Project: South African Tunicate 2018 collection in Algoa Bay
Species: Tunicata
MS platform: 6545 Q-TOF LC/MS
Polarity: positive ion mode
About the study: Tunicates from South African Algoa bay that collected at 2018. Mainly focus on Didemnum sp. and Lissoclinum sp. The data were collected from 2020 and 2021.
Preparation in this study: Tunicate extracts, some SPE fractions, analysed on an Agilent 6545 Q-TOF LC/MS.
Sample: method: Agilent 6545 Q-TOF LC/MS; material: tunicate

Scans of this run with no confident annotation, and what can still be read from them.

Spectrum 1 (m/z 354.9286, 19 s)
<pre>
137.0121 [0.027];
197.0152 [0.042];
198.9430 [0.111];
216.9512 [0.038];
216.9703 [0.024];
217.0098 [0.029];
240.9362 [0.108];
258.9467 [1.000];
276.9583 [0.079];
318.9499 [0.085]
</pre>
Reads as inorganic or metal-containing ion.

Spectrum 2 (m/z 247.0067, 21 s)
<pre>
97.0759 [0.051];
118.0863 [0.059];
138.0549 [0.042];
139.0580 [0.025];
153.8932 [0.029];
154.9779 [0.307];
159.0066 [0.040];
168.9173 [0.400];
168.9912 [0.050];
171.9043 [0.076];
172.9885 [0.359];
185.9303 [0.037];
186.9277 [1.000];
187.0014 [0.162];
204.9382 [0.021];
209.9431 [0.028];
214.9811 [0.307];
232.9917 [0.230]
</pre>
Precursor loses CH4O to 214.9811.

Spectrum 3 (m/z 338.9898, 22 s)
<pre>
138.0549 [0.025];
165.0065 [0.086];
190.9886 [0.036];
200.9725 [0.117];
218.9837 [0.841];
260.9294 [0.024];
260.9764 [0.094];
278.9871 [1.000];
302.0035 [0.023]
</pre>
Reads as inorganic or metal-containing ion.

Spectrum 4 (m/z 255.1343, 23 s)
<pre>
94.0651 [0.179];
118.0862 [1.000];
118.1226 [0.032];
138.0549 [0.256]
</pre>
Best ion formula, uncertain: C12H19N2O4+.
Assigned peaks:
- 138.0549 C7H8NO2+
- 118.0862 C5H12NO2+
- 94.0651 C6H8N+

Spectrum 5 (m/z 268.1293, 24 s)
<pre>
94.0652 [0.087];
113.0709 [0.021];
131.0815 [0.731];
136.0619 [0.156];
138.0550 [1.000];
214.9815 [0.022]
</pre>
Candidate ion formulas, none certain: C12H18N3O4+ 0.68. If right, neutral C12H17N3O4, [M+H]+. Under C12H18N3O4+: assigned ions: 138.0550 C7H8NO2+, 131.0815 C5H11N2O2+, 94.0652 C6H8N+.

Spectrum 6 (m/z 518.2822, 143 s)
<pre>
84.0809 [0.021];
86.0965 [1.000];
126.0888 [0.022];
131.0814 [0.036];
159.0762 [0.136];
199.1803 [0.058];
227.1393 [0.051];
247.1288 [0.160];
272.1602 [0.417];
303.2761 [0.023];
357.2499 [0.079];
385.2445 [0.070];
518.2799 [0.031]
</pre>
C22H40N5O9+; most likely C22H39N5O9 as [M+H]+. No structure assigned.
Assigned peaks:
- 518.2799 C22H40N5O9+ precursor
- 357.2499 C17H33N4O4+
- 272.1602 C12H22N3O4+
- 247.1288 C10H19N2O5+
- 227.1393 C11H19N2O3+
- 199.1803 C11H23N2O+
- 159.0762 C6H11N2O3+
- 86.0965 C5H12N+

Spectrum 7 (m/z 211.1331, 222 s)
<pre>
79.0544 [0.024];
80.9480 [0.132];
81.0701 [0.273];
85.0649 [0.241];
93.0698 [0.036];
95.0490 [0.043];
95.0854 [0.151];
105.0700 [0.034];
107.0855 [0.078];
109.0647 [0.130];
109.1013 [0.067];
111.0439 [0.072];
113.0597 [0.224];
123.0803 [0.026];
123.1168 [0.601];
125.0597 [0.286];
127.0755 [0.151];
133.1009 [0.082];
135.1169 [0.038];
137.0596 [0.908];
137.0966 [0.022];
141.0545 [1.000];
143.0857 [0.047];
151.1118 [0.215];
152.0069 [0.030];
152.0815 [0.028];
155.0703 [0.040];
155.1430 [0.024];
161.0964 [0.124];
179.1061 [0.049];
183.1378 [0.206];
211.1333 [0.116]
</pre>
Best ion formula, uncertain: C12H19O3+. This spectrum alone may not be enough to confirm it.
Assigned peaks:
- 211.1333 C12H19O3+ precursor
- 183.1378 C11H19O2+ (CO lost)
- 179.1061 C11H15O2+ (CH4O lost)
- 161.0964 C11H13O+ (CH6O2 lost)
- 151.1118 C10H15O+ (C2H4O2 lost)
- 143.0857 C11H11+ (CH8O3 lost)
- 141.0545 C7H9O3+ (C5H10 lost)
- 137.0596 C8H9O2+ (C4H10O lost)
- 133.1009 C10H13+ (C2H6O3 lost)
- 127.0755 C7H11O2+ (C5H8O lost)
- 125.0597 C7H9O2+ (C5H10O lost)
- 123.1168 C9H15+ (C3H4O3 lost)
- 113.0597 C6H9O2+ (C6H10O lost)
- 111.0439 C6H7O2+
- 109.1013 C8H13+
- 109.0647 C7H9O+
- 107.0855 C8H11+
- 95.0854 C7H11+
- 95.0490 C6H7O+
- 85.0649 C5H9O+
- 81.0701 C6H9+

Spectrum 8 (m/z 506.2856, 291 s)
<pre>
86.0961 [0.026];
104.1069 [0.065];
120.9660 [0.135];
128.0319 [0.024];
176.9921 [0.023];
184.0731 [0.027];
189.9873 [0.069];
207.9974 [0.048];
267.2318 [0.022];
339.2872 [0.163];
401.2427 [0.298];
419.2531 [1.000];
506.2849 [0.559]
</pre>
Likely the lipid LPS O-16:0 (C22H46NO8P, [M+Na]+).
Assigned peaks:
- 506.2849 C22H46NNaO8P+ precursor
- 207.9974 C3H8NNaO6P+
- 189.9873 C3H6NNaO5P+
- 104.1069 C5H14NO+

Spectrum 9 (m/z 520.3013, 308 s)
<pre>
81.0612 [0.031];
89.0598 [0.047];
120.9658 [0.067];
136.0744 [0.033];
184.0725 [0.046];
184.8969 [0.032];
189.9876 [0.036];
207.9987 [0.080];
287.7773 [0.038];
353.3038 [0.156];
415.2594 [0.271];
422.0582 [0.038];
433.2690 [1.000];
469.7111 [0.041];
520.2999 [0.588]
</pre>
Likely the lipid LPS O-17:0 (C23H48NO8P, [M+Na]+).
Assigned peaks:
- 520.2999 C23H48NNaO8P+ precursor
- 207.9987 C3H8NNaO6P+
- 89.0598 C4H9O2+

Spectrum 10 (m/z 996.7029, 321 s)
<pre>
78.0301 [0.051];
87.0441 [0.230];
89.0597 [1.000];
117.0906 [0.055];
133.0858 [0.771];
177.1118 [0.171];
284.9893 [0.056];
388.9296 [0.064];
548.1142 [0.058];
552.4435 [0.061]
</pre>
C48H102NO19+; most likely C48H98O19 as [M+NH4]+. No structure assigned.
Assigned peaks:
- 552.4435 C29H62NO8+
- 177.1118 C8H17O4+
- 133.0858 C6H13O3+
- 117.0906 C6H13O2+
- 89.0597 C4H9O2+
- 87.0441 C4H7O2+
Candidates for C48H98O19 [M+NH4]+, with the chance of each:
- CCCCCCCCCCCCOCCOCCOCCOCCOCCOCCOCCOCCOCCOCCOCCOCCOCCOCCOCCOCCOCCOCCO: 46%
- not listed: 54%

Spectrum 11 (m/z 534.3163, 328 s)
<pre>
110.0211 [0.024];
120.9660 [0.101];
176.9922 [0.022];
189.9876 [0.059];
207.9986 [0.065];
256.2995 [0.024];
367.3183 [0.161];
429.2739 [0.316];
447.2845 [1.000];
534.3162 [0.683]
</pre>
Likely the lipid LPS O-18:0 (C24H50NO8P, [M+Na]+).
Assigned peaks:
- 534.3162 C24H50NNaO8P+ precursor
- 367.3183 C21H44NaO3+
- 207.9986 C3H8NNaO6P+
- 189.9876 C3H6NNaO5P+

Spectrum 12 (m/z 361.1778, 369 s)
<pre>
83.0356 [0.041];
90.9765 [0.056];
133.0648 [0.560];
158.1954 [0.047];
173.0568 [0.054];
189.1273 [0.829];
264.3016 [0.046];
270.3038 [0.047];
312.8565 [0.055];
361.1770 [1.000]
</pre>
Best ion formula, uncertain: C22H26NaO3+.
Assigned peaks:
- 361.1770 C22H26NaO3+ precursor
- 189.1273 C13H17O+
- 173.0568 C9H10NaO2+
- 133.0648 C9H9O+

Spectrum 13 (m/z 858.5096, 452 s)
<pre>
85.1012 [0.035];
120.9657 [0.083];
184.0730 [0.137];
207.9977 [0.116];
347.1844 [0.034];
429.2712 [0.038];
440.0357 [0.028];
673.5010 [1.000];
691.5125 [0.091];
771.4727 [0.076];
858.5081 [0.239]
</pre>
Tentatively the lipid PS 36:2;O3 (C42H78NO13P, [M+Na]+).
Assigned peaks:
- 858.5081 C42H78NNaO13P+ precursor
- 207.9977 C3H8NNaO6P+

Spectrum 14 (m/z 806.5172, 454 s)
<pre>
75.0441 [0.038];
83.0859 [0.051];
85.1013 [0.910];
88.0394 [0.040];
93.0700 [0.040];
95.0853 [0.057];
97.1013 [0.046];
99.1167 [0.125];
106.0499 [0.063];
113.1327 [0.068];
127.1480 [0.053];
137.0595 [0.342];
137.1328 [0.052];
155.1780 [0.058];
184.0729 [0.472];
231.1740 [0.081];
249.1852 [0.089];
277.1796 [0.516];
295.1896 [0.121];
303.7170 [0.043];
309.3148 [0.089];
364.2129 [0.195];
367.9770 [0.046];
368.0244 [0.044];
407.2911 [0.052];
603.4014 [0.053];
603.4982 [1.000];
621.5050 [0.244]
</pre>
Fragments with one fitting formula: 137.1328 C10H17+, 127.1480 C9H19+, 113.1327 C8H17+, 106.0499 C3H8NO3+, 99.1167 C7H15+, 95.0853 C7H11+, 85.1013 C6H13+, 83.0859 C6H11+.

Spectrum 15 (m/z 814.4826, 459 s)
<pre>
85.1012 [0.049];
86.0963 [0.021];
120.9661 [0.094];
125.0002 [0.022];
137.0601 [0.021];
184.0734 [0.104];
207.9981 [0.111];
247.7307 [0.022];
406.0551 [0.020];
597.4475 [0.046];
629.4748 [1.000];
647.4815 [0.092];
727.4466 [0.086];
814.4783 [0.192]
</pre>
Tentatively the lipid PS 34:2;O2 (C40H74NO12P, [M+Na]+).
Assigned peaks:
- 814.4783 C40H74NNaO12P+ precursor
- 647.4815 C39H68O5P+
- 207.9981 C3H8NNaO6P+
- 85.1012 C6H13+

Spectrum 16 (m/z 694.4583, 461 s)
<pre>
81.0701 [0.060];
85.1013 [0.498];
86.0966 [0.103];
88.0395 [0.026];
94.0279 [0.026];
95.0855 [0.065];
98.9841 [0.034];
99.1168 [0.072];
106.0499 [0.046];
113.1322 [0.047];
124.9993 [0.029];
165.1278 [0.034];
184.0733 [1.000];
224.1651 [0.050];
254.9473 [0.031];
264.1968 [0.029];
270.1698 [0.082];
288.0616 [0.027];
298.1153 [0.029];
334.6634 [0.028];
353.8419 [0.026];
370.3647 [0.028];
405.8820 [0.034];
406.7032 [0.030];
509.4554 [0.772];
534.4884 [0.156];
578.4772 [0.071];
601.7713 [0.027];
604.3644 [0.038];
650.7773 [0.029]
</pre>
Fragments with one fitting formula: 99.1168 C7H15+, 95.0855 C7H11+, 86.0966 C5H12N+, 85.1013 C6H13+, 81.0701 C6H9+. Candidate ion formulas, none certain: C35H70NO8P2+ 0.23.
